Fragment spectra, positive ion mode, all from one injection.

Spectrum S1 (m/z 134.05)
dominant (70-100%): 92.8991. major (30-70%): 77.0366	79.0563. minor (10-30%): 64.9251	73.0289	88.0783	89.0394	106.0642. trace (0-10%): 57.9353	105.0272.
Reads as inorganic or metal-containing ion. A better scan would help confirm this. Observed at 332 s.

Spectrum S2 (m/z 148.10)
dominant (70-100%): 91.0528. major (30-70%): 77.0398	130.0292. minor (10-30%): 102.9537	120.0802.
Reads as inorganic or metal-containing ion. A better scan would help confirm this. Observed at 332 s.

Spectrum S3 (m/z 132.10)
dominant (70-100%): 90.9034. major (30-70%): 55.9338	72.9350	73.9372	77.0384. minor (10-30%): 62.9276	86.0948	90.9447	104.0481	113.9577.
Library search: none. No confident formula. The spectrum may be mixed. Observed at 333 s.

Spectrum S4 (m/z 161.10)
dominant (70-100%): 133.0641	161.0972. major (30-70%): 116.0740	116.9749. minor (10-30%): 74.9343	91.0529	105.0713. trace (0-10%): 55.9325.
Reads as inorganic or metal-containing ion. A better scan would help confirm this. Observed at 333 s.

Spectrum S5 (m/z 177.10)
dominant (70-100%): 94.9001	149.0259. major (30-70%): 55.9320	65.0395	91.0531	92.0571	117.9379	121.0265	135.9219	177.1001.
Reads as inorganic or metal-containing ion. A better scan would help confirm this. The spectrum may be mixed. Observed at 333 s.

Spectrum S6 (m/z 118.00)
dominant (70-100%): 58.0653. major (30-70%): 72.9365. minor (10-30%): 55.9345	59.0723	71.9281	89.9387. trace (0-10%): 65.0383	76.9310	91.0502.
Reads as inorganic or metal-containing ion. Observed at 333 s.

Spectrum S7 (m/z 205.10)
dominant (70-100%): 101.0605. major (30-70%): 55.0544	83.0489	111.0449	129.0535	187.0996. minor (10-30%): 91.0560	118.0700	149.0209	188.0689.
Reads as inorganic or metal-containing ion. A better scan would help confirm this. Observed at 333 s.

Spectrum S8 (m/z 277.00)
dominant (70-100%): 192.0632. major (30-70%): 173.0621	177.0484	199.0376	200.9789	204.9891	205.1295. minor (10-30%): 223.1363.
Reads as inorganic or metal-containing ion. A better scan would help confirm this. Observed at 333 s.

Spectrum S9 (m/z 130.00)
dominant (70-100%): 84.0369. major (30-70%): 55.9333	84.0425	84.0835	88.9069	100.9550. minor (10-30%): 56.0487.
Reads as inorganic or metal-containing ion. A better scan would help confirm this. Observed at 333 s.

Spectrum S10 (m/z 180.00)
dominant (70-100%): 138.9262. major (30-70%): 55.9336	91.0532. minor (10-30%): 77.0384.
Reads as inorganic or metal-containing ion. A better scan would help confirm this. Observed at 333 s.

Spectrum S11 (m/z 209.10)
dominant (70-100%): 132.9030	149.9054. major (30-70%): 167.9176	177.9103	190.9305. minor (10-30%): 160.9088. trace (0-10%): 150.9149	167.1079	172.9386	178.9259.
Reads as inorganic or metal-containing ion. Observed at 334 s.

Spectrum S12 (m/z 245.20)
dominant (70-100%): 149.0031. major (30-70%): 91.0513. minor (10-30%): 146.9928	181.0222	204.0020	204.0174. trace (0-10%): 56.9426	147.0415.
Reads as inorganic or metal-containing ion. A better scan would help confirm this. Observed at 334 s.

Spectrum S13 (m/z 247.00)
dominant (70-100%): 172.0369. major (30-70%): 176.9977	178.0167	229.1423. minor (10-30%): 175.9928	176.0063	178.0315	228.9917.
Reads as inorganic or metal-containing ion. A better scan would help confirm this. Observed at 334 s.

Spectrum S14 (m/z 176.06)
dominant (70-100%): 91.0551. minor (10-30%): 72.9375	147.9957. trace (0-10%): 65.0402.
Reads as inorganic or metal-containing ion. A better scan would help confirm this. Observed at 334 s.

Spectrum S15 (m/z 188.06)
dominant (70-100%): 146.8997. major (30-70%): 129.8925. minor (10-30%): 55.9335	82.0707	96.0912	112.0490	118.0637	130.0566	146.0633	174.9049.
Reads as inorganic or metal-containing ion. A better scan would help confirm this. Observed at 335 s.

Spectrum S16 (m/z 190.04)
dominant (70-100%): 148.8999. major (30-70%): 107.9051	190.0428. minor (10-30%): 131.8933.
Reads as inorganic or metal-containing ion. A better scan would help confirm this. Observed at 335 s.

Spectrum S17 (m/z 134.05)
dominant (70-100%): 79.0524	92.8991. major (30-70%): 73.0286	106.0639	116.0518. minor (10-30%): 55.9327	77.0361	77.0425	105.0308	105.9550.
Reads as inorganic or metal-containing ion. A better scan would help confirm this. Observed at 335 s.

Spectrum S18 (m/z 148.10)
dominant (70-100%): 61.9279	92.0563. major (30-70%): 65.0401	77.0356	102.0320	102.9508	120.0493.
Reads as inorganic or metal-containing ion. A better scan would help confirm this. Observed at 335 s.

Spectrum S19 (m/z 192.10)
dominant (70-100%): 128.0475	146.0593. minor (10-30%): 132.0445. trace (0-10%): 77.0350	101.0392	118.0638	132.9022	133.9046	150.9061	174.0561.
Reads as inorganic or metal-containing ion. A better scan would help confirm this. Observed at 335 s.

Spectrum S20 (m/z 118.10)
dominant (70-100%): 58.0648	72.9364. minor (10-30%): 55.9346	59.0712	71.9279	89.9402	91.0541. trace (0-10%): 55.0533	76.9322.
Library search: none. No confident formula. Observed at 335 s.

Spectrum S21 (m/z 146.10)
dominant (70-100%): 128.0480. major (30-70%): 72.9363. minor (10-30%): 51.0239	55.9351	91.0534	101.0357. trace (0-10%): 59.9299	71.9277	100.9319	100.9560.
Reads as inorganic or metal-containing ion. A better scan would help confirm this. Observed at 335 s.

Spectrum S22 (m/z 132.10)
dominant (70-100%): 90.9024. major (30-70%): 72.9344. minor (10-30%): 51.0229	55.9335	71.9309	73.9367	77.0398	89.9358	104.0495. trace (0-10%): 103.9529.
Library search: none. No confident formula. The spectrum may be mixed. Observed at 335 s.

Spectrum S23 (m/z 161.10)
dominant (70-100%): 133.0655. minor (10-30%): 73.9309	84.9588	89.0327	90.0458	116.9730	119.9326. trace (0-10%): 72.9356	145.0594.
Reads as inorganic or metal-containing ion. A better scan would help confirm this. Observed at 335 s.

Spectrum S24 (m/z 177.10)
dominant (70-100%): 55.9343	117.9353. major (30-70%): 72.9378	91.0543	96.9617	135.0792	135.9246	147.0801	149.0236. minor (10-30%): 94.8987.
Reads as inorganic or metal-containing ion. A better scan would help confirm this. Observed at 336 s.

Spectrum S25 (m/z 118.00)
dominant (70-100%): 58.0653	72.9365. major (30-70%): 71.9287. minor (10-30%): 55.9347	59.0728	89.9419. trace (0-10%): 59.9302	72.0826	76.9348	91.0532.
Reads as inorganic or metal-containing ion. Observed at 336 s.

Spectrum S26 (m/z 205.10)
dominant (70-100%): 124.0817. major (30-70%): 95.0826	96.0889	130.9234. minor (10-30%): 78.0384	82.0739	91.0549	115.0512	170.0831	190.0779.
Reads as inorganic or metal-containing ion. A better scan would help confirm this. Observed at 336 s.

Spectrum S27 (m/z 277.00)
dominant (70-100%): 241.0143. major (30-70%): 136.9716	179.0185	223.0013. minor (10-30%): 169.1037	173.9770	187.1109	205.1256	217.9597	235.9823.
Reads as inorganic or metal-containing ion. A better scan would help confirm this. Observed at 336 s.

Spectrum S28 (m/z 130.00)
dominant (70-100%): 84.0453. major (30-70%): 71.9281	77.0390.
Reads as inorganic or metal-containing ion. A better scan would help confirm this. Observed at 336 s.

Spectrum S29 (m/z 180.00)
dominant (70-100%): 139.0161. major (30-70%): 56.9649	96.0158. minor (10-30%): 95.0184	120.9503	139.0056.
Reads as inorganic or metal-containing ion. A better scan would help confirm this. Observed at 336 s.

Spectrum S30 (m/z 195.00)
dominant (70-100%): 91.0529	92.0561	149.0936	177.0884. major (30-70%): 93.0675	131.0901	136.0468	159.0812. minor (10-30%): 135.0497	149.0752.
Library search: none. No confident formula. Observed at 336 s.

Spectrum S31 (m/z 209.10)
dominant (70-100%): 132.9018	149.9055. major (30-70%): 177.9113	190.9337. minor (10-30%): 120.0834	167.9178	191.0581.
Reads as inorganic or metal-containing ion. Observed at 336 s.

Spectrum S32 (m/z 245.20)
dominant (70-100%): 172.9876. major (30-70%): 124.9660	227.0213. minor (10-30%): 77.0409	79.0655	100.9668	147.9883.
Reads as inorganic or metal-containing ion. A better scan would help confirm this. Observed at 336 s.

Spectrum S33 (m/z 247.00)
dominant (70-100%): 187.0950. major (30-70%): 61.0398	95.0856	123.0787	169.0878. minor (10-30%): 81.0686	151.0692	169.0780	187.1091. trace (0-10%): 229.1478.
Reads as inorganic or metal-containing ion. A better scan would help confirm this. Observed at 336 s.

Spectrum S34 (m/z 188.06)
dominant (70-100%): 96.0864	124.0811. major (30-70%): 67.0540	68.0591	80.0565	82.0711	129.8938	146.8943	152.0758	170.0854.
Reads as inorganic or metal-containing ion. A better scan would help confirm this. Observed at 337 s.

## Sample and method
Species: Mus musculus
Acquired on: ABI Sciex 5600 TripleTOF
This injection: genotype: Ahr heterozygous (Ahr+/-); material: serum; treatment: none (chow diet); chromatography: Reversed phase; ACQUITY UPLC BEH C18 (100 x 2.1mm,1.7um)
Data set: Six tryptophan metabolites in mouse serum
